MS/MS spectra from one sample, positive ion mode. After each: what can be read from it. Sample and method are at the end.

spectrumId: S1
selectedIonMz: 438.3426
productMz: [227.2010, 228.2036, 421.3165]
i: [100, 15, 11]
ann: ["C14H27O2+", null, "C22H45O7+ loss of NH3"]
Assignment: [M+NH4]+ of C22H44O7; probably CCCCCCCCCCCC(=O)OCCOCCOCCOCCOCCO or a near isomer. (p = 0.75). RT = 6.3 min.
Structure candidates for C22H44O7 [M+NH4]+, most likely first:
CCCCCCCCCCCC(=O)OCCOCCOCCOCCOCCO (0.75)
none of these (0.25)

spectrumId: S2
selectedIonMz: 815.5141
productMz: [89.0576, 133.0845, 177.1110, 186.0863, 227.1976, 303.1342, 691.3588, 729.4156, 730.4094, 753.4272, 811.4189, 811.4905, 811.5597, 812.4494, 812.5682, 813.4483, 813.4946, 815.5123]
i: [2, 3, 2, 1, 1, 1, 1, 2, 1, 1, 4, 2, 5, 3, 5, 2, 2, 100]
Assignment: Tentative composition C41H76NaO14+. Another ion of the same compound would help confirm this. RT = 6.4 min

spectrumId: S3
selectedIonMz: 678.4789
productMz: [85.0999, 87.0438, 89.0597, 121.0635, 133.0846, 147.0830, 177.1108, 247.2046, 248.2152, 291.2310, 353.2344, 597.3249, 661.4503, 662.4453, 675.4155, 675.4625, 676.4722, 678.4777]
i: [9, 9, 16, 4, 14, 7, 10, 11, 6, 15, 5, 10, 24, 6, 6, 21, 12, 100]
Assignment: Ion formula C35H68NO11+; adduct and structure open. This scan alone may not settle the call. RT = 6.4 min

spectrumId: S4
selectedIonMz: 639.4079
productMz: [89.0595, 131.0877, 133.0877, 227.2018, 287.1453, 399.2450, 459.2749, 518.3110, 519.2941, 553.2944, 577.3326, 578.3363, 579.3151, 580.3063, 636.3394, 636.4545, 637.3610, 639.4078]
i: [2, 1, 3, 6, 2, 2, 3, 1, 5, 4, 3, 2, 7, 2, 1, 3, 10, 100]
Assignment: Tentative composition C35H59O10+. This scan alone may not settle the call. RT = 6.4 min

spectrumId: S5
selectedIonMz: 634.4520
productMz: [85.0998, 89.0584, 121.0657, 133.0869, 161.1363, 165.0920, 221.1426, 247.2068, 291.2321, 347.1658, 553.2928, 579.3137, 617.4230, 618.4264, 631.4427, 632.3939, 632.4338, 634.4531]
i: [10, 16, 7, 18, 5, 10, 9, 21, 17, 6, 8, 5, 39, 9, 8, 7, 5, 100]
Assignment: [M+NH4]+ of C33H60O10; best candidate, uncertain: Nonoxynol-9, CCCCCCCCCc1ccc(OCCOCCOCCOCCOCCOCCOCCOCCOCCO)cc1. RT = 6.4 min

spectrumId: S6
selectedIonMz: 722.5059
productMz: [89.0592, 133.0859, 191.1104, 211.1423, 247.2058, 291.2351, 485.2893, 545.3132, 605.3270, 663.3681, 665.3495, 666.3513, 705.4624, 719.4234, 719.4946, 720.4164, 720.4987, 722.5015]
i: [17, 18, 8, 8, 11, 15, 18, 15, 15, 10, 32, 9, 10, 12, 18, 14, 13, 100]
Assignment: Ion formula C37H72NO12+; adduct and structure open. This scan alone may not settle the call. RT = 6.4 min

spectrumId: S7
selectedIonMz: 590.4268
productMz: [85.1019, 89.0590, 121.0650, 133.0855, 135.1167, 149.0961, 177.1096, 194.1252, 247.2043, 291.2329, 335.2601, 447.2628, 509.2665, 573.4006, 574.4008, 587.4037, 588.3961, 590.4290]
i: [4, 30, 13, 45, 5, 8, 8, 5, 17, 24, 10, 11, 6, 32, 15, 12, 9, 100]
ann: ["C6H13+", null, "C8H9O+", null, "C10H15+", "C10H13O+", null, null, "C17H27O+", "C19H31O2+", null, null, null, "C31H57O9+ loss of NH3", null, null, null, "precursor"]
Assignment: C31H60NO9+; most likely C31H56O9 as [M+NH4]+. No structure assigned. (p = 0.75). RT = 6.4 min.
Structure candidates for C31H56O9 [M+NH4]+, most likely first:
CCCCCCC(C)(C)c1ccc(OCCOCCOCCOCCOCCOCCOCCOCCO)cc1 (0.19)
CCCCCCCCCc1ccc(OCCOCCOCCOCCOCCOCCOCCOCCO)cc1 (0.18)
none of these (0.63)

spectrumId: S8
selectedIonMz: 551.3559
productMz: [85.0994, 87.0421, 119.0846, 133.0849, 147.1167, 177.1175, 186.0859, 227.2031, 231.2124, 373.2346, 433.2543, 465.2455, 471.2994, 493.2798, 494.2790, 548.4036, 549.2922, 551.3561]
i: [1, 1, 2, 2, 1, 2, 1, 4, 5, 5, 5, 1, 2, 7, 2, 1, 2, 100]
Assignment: Tentative composition C31H51O8+. This scan alone may not settle the call. RT = 6.4 min

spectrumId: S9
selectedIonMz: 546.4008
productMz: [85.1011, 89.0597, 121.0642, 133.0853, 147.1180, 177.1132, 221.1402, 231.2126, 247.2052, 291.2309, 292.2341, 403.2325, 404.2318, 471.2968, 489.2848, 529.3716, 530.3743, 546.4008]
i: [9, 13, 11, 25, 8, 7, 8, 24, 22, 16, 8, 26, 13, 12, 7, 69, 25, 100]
ann: ["C6H13+", null, "C8H9O+", null, null, null, null, null, "C17H27O+", "C19H31O2+", null, "C20H35O8+ loss of C9H21N", null, null, null, "C29H53O8+ loss of NH3", null, "precursor"]
Assignment: C29H56NO8+; most likely C29H52O8 as [M+NH4]+. No structure assigned. (p = 0.75). RT = 6.4 min.
Structure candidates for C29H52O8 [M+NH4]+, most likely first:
CCCCCCCCCc1ccc(OCCOCCOCCOCCOCCOCCOCCO)cc1 (0.38)
CCCCCCCCCc1ccccc1OCCOCCOCCOCCOCCOCCOCCO (0.07)
none of these (0.55)

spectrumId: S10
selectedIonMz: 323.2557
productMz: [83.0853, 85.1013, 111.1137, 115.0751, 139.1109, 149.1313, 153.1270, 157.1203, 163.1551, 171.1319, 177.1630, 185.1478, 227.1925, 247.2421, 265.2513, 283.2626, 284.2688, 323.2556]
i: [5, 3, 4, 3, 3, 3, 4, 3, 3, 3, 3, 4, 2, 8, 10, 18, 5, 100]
ann: ["C6H11+", "C6H13+", null, "C6H11O2+", "C9H15O+ loss of C9H21NaO2", "C11H17+ loss of C7H19NaO3", "C10H17O+ loss of C8H19NaO2", null, null, null, "C13H21+ loss of C5H15NaO3", null, null, "C18H31+ loss of H5NaO3", null, "C18H35O2+ loss of HNaO", null, "precursor"]
Assignment: Tentative composition C18H36NaO3+. (p = 0.85). RT = 6.5 min

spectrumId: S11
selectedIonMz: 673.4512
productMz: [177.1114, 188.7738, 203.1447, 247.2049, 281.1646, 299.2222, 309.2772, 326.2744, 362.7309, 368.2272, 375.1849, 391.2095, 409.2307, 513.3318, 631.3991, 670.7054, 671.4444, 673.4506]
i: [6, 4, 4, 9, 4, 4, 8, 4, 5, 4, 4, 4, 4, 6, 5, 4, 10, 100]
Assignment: Tentative composition C36H65O11+. This scan alone may not settle the call. RT = 6.5 min

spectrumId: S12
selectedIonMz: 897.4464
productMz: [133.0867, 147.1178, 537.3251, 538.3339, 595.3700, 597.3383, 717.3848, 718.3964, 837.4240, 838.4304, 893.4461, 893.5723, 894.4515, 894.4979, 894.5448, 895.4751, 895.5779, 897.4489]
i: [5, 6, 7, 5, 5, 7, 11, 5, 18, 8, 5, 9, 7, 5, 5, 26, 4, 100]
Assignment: Tentative composition C43H70NaO18+. This scan alone may not settle the call. RT = 6.5 min

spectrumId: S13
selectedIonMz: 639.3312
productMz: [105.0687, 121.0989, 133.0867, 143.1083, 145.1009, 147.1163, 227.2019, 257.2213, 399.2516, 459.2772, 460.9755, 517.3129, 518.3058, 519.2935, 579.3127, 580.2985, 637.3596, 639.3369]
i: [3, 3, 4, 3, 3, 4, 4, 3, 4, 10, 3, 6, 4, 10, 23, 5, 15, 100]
ann: ["C8H9+", null, "C6H13O3+", null, "C11H13+", "C11H15+", null, null, "C23H36NaO4+", "C20H43O11+ loss of C11H9NaO", null, null, null, null, "C29H48NaO10+ loss of C2H4O2", null, null, "precursor"]
Assignment: Tentative composition C31H52NaO12+. This scan alone may not settle the call. (p = 0.79). RT = 6.6 min

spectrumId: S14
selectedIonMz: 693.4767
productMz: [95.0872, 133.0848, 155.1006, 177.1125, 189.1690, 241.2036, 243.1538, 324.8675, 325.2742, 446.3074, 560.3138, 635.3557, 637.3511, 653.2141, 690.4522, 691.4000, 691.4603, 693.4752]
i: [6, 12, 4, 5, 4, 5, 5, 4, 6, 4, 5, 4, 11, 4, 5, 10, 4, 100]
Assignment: Tentative composition C36H69O12+. This scan alone may not settle the call. RT = 6.6 min

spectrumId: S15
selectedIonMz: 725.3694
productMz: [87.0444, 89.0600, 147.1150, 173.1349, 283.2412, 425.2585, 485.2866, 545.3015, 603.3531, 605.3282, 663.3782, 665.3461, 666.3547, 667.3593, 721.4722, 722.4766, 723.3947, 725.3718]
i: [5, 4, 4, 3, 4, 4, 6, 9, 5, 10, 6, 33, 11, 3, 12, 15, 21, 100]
ann: ["C4H7O2+", "C4H9O2+", null, null, "C21H31+", null, "C27H42NaO6+", null, "C34H51O9+ loss of CH7NaO5", null, null, "C33H54NaO12+ loss of C2H4O2", "C33H55NaO12+•", null, null, null, null, "precursor"]
Assignment: Tentative composition C35H58NaO14+. This scan alone may not settle the call. (p = 0.79). RT = 6.6 min

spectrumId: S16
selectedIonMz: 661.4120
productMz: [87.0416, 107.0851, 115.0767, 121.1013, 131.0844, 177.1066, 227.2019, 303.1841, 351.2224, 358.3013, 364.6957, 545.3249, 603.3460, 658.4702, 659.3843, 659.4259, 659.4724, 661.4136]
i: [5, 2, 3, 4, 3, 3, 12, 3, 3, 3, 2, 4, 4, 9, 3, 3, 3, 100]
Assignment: Tentative composition C34H61O12+. This scan alone may not settle the call. RT = 6.6 min

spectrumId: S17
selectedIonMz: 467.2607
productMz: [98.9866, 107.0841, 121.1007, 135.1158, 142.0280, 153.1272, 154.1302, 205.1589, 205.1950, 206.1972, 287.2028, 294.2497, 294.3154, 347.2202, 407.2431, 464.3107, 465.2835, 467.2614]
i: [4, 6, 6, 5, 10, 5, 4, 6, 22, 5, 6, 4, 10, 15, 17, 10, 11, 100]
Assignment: Tentative composition C23H40NaO8+. RT = 6.6 min

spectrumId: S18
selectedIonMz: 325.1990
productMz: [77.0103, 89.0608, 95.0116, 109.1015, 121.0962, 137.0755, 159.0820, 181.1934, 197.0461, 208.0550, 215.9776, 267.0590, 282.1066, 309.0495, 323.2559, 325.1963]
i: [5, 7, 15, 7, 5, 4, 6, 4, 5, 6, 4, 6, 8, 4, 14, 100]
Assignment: Tentative composition C16H30NaO5+. Another ion of the same compound would help confirm this. RT = 6.6 min

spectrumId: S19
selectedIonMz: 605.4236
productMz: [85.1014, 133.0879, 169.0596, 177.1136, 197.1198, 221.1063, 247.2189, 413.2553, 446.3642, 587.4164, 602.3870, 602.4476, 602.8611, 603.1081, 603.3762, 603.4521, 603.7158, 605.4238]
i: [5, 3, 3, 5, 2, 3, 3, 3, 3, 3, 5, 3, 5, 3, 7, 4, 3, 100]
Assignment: Tentative composition C30H62NaO10+. This scan alone may not settle the call. RT = 6.6 min

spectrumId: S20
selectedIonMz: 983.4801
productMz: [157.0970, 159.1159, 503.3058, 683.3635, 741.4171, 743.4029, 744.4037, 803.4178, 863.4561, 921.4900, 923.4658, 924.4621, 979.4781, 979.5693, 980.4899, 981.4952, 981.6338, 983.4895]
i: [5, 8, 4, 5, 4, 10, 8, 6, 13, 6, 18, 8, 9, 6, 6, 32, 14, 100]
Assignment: Mass differences fit C6H12O6 to 803.4178. Fragments with one fitting formula: 159.1159 C12H15+. RT = 6.6 min

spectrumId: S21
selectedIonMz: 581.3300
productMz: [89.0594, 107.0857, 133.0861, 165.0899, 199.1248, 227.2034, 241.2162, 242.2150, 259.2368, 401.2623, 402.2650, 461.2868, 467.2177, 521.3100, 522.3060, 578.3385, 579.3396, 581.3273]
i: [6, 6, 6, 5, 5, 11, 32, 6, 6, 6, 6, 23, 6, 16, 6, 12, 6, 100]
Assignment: Tentative composition C31H49O10+. This scan alone may not settle the call. RT = 6.6 min

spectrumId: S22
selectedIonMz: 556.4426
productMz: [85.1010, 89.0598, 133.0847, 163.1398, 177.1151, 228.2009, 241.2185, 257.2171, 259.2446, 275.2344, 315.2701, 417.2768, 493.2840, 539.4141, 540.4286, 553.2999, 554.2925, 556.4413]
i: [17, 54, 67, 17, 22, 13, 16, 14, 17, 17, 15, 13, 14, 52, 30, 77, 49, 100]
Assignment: Tentative composition C28H62NO9+. RT = 6.6 min

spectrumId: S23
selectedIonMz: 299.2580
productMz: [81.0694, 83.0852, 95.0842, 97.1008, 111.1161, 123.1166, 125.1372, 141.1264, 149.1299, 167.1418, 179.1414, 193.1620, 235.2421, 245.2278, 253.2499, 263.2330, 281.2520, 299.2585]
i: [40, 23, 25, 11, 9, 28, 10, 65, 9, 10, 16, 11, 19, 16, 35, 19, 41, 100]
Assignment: Ion formula C18H35O3+; adduct and structure open. This scan alone may not settle the call. RT = 6.6 min

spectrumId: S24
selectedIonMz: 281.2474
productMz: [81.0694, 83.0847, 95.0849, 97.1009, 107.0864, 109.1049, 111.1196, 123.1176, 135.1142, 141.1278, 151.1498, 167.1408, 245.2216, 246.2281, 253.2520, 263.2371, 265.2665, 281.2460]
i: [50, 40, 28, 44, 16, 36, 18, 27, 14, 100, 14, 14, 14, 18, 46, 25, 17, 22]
ann: ["C6H9+", "C6H11+ loss of C12H22O2", "C7H11+ loss of C11H22O2", "C7H13+ loss of C11H20O2", null, null, null, null, null, "C9H17O+ loss of C9H16O", null, null, null, null, "C17H33O+ loss of CO", "C18H31O+ loss of H2O", null, "precursor"]
Assignment: Ion formula C18H33O2+; adduct and structure open. This scan alone may not settle the call. (p = 0.98). RT = 6.7 min

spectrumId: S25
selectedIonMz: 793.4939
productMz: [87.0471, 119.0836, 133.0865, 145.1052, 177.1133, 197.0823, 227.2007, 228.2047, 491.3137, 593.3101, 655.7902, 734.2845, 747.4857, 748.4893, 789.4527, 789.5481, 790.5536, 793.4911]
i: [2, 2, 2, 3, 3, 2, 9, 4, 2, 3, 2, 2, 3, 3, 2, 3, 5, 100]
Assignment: Ion formula C38H74NaO15+; adduct and structure open. Another ion of the same compound would help confirm this. RT = 6.7 min

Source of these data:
Organism or sample type: Homo sapiens
Mass spectrometer: maXis impact HD
Sample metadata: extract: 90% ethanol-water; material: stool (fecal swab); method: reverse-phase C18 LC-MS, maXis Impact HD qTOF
Data set: American Gut Phase 1 - Metabolomics
Accession: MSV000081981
